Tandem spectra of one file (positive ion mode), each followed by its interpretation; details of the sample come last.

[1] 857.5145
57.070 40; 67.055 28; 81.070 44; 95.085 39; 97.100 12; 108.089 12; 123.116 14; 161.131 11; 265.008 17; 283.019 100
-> Ion formula probably C43H79NaO13P+. (p = 0.67). Retention 9.7 min.
Assigned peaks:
  m/z 283.019 C6H13NaO9P+
  m/z 265.008 C6H11NaO8P+
  m/z 123.116 C9H15+
  m/z 97.100 C7H13+
  m/z 95.085 C7H11+
  m/z 81.070 C6H9+
  m/z 67.055 C5H7+
  m/z 57.070 C4H9+

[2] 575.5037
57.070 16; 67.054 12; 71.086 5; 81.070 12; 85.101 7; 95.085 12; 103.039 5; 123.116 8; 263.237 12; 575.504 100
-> Ion C37H67O4+, likely [M+H-H2O]+ of C37H68O5; structure open. Class: Glycerolipids. (p = 0.84). Retention 9.7 min.
Assigned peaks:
  m/z 575.504 C37H67O4+ (precursor)
  m/z 263.237 C18H31O+
  m/z 123.116 C9H15+
  m/z 103.039 C4H7O3+
  m/z 95.085 C7H11+
  m/z 85.101 C6H13+
  m/z 81.070 C6H9+
  m/z 71.086 C5H11+
  m/z 67.054 C5H7+
  m/z 57.070 C4H9+

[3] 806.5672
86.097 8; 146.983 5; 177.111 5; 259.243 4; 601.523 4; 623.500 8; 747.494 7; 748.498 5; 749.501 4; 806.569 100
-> Probably PC O-36:4;O, C44H82NO8P, as [M+Na]+. (p = 0.75). Retention 9.7 min.
Assigned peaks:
  m/z 806.569 C44H82NNaO8P+ (precursor)
  m/z 747.494 C41H73NaO8P+ (loss of C3H9N)
  m/z 601.523 C42H67NO+•
  m/z 86.097 C5H12N+

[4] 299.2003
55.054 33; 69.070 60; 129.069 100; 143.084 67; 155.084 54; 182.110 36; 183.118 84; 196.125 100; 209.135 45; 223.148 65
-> Ion formula probably C20H27O2+. Retention 9.7 min.

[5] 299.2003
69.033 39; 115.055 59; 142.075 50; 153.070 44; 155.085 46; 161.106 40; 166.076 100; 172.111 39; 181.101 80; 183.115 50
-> Composition C20H27O2+; not identified further. A better scan would help confirm this. Retention 9.7 min.

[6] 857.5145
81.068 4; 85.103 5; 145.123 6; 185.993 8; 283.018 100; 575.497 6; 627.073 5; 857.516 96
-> Ion C43H79NaO13P+, likely [M+Na]+ of C43H79O13P; structure open. Class: Glycerophospholipids. (p = 0.75). Retention 9.7 min.
Assigned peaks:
  m/z 857.516 C43H79NaO13P+ (precursor)
  m/z 283.018 C6H13NaO9P+
  m/z 145.123 C8H17O2+

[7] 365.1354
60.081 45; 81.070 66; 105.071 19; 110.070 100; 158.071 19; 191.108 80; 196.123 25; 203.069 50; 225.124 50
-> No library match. No formula scored well. Low-mass fragments fit 158.071 C9H8N3+, 81.070 C6H9+, 60.081 C3H10N+. Retention 9.8 min.

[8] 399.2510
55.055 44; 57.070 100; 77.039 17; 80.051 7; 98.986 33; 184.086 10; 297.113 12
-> Tentatively Tri(butoxyethyl)phosphate, CCCCOCCOP(=O)(OCCOCCCC)OCCOCCCC (C18H39O7P, [M+H]+). (p = 0.51). Retention 9.8 min.
Chance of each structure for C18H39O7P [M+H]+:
  Tri(butoxyethyl)phosphate, CCCCOCCOP(=O)(OCCOCCCC)OCCOCCCC: 51%
  tris[2-(2-methylpropoxy)ethyl] phosphate, CC(C)COCCOP(=O)(OCCOCC(C)C)OCCOCC(C)C: 22%
  tris(2-butan-2-yloxyethyl) phosphate, CCC(C)OCCOP(=O)(OCCOC(C)CC)OCCOC(C)CC: 3%
  other: 24%
Assigned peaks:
  m/z 77.039 C6H5+
  m/z 57.070 C4H9+
  m/z 55.055 C4H7+

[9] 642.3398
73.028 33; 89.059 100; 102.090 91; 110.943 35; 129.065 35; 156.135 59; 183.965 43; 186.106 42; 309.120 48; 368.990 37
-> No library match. No formula scored well. Low-mass fragments fit 129.065 C5H9N2O2+, 89.059 C4H9O2+, 73.028 C3H5O2+. Possible markers: 89.059 (polyethylene glycol unit). Retention 9.8 min.

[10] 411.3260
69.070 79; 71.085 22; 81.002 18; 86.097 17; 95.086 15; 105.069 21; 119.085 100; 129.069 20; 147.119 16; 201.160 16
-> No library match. No formula scored well. Low-mass fragments fit 119.085 C9H11+, 95.086 C7H11+, 86.097 C5H12N+. Possible markers: 86.097 (leucine or isoleucine immonium). Retention 9.8 min.

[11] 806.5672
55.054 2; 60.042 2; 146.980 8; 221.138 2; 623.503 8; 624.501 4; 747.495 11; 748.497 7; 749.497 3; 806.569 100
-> Ion formula probably C44H82NNaO8P+. Class: Glycerophospholipids. (p = 0.81). Retention 9.8 min.
Assigned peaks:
  m/z 806.569 C44H82NNaO8P+ (precursor)
  m/z 747.495 C41H73NaO8P+ (loss of C3H9N)
  m/z 623.503 C41H67O4+ (loss of C3H15NNaO4P)
  m/z 55.054 C4H7+

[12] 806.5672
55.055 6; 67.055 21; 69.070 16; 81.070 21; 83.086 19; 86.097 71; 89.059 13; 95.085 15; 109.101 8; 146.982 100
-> Ion C44H82NNaO8P+, likely [M+Na]+ of C44H82NO8P; structure open. Class: Glycerophospholipids. (p = 0.75). Retention 9.8 min.
Assigned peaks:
  m/z 146.982 C2H5NaO4P+
  m/z 109.101 C8H13+
  m/z 95.085 C7H11+
  m/z 86.097 C5H12N+
  m/z 83.086 C6H11+
  m/z 81.070 C6H9+
  m/z 69.070 C5H9+
  m/z 67.055 C5H7+
  m/z 55.055 C4H7+

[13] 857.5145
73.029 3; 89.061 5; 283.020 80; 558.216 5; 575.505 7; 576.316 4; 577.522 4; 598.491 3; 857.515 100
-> Ion formula probably C43H79NaO13P+. Retention 9.8 min.

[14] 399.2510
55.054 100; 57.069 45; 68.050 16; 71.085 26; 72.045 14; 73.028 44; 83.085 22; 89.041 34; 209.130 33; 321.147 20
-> [M+H]+ of C18H39O7P, probably Tri(butoxyethyl)phosphate, CCCCOCCOP(=O)(OCCOCCCC)OCCOCCCC. (p = 0.78). Retention 9.8 min.
Chance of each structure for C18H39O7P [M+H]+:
  Tri(butoxyethyl)phosphate, CCCCOCCOP(=O)(OCCOCCCC)OCCOCCCC: 78%
  other: 22%
Assigned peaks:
  m/z 209.130 C9H22O3P+ (loss of C9H18O4)
  m/z 83.085 C6H11+
  m/z 73.028 C3H5O2+
  m/z 71.085 C5H11+
  m/z 57.069 C4H9+
  m/z 55.054 C4H7+

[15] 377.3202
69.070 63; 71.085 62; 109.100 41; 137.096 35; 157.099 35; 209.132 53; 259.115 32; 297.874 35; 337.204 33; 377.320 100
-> Composition C28H41+; not identified further. A better scan would help confirm this. Retention 9.8 min.

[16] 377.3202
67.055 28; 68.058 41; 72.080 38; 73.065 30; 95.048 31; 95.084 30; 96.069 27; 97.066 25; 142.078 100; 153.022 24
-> Composition C28H41+; not identified further. A better scan would help confirm this. Much of the strong signal is not assigned to this ion. Retention 9.8 min.

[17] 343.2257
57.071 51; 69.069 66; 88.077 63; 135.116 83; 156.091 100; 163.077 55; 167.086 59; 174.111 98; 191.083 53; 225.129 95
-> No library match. No formula scored well. Low-mass fragments fit 135.116 C10H15+. Retention 9.9 min.

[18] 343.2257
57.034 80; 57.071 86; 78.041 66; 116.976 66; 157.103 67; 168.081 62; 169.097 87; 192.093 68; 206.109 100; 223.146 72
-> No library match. No formula scored well. Low-mass fragments fit 57.034 C3H5O+. Retention 9.9 min.

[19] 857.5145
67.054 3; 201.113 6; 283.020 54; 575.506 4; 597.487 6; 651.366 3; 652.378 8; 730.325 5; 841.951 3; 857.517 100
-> Ion C43H79NaO13P+, likely [M+Na]+ of C43H79O13P; structure open. Class: Glycerophospholipids. (p = 0.83). Retention 9.9 min.
Assigned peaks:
  m/z 857.517 C43H79NaO13P+ (precursor)
  m/z 283.020 C6H13NaO9P+
  m/z 201.113 C10H17O4+
  m/z 67.054 C5H7+

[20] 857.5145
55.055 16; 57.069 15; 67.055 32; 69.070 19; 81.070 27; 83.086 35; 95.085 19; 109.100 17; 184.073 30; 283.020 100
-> Tentatively the lipid PI 34:2 (C43H79O13P, [M+Na]+). (p = 0.58). Retention 9.9 min.
Assigned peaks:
  m/z 283.020 C6H13NaO9P+
  m/z 184.073 C9H12O4+•
  m/z 95.085 C7H11+
  m/z 83.086 C6H11+
  m/z 81.070 C6H9+
  m/z 69.070 C5H9+
  m/z 67.055 C5H7+
  m/z 57.069 C4H9+
  m/z 55.055 C4H7+

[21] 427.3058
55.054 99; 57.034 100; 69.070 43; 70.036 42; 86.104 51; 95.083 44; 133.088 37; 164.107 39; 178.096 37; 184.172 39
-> Ion formula probably C24H43O6+. Much of the strong signal is not assigned to this ion. Retention 9.9 min.

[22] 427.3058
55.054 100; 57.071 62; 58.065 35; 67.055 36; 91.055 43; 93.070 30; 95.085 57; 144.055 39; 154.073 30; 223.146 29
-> Ion formula probably C24H43O6+. (p = 0.85). Retention 9.9 min.
Assigned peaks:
  m/z 95.085 C7H11+
  m/z 93.070 C7H9+
  m/z 91.055 C7H7+
  m/z 67.055 C5H7+
  m/z 57.071 C4H9+
  m/z 55.054 C4H7+

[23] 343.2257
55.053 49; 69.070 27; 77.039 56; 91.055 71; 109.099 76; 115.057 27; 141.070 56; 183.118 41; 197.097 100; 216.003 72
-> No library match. No formula scored well. Low-mass fragments fit 141.070 C11H9+, 77.039 C6H5+, 69.070 C5H9+. Retention 9.9 min.

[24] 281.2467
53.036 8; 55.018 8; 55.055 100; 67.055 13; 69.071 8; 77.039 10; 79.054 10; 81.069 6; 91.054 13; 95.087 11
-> Tentatively the lipid FA 18:2 (C18H32O2, [M+H]+). (p = 0.52). Retention 9.9 min.
Assigned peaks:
  m/z 91.054 C7H7+ (loss of C11H26O2)
  m/z 79.054 C6H7+
  m/z 77.039 C6H5+
  m/z 69.071 C5H9+
  m/z 67.055 C5H7+
  m/z 55.055 C4H7+
  m/z 55.018 C3H3O+

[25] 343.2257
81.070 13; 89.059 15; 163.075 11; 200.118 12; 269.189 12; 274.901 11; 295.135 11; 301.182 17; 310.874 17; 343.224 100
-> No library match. No formula scored well. Low-mass fragments fit 81.070 C6H9+. Retention 9.9 min.

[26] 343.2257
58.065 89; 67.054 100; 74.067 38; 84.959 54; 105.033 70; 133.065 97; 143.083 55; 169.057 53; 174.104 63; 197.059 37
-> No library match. No formula scored well. Low-mass fragments fit 67.054 C5H7+, 58.065 C3H8N+. Retention 9.9 min.

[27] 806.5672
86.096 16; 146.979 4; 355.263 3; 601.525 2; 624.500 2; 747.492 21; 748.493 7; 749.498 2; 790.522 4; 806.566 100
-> Probably PC 36:3, C44H82NO8P, as [M+Na]+. (p = 0.78). Retention 10.0 min.
Assigned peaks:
  m/z 806.566 C44H82NNaO8P+ (precursor)
  m/z 747.492 C41H73NaO8P+ (loss of C3H9N)
  m/z 355.263 C24H35O2+
  m/z 86.096 C5H12N+

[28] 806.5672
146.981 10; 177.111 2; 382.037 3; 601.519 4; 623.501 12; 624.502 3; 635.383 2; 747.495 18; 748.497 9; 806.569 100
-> Ion C44H82NNaO8P+, likely [M+Na]+ of C44H82NO8P; structure open. Class: Glycerophospholipids. A better scan would help confirm this. (p = 0.72). Retention 10.0 min.
Assigned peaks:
  m/z 806.569 C44H82NNaO8P+ (precursor)
  m/z 747.495 C41H73NaO8P+ (loss of C3H9N)

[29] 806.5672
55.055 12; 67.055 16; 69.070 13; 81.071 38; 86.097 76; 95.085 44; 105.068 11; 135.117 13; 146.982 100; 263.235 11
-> Ion C44H82NNaO8P+, likely [M+Na]+ of C44H82NO8P; structure open. Class: Glycerophospholipids. (p = 0.74). Retention 10.0 min.
Assigned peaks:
  m/z 263.235 C16H32NaO+
  m/z 146.982 C2H5NaO4P+
  m/z 135.117 C10H15+
  m/z 95.085 C7H11+
  m/z 86.097 C5H12N+
  m/z 81.071 C6H9+
  m/z 69.070 C5H9+
  m/z 67.055 C5H7+
  m/z 55.055 C4H7+

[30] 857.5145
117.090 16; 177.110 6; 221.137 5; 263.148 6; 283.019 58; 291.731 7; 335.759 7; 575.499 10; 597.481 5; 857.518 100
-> Ion C43H79NaO13P+, likely [M+Na]+ of C43H79O13P; structure open. Class: Glycerophospholipids. (p = 0.88). Retention 10.0 min.
Assigned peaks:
  m/z 857.518 C43H79NaO13P+ (precursor)
  m/z 575.499 C35H68NaO4+
  m/z 283.019 C6H13NaO9P+
  m/z 263.148 C12H23O6+

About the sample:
Sample origin: Tolypocladium inflatum
Instrument: 6545 Q-TOF LC/MS
Study design: Prefractions and HPLC fractions from four Tolypocladium fungal species were analysed by LC-MS and molecular networking to find peptaibols and related peptides such as tolypocladamide. The runs include methanol blanks and successive fractionation steps of T. inflatum.
Preparation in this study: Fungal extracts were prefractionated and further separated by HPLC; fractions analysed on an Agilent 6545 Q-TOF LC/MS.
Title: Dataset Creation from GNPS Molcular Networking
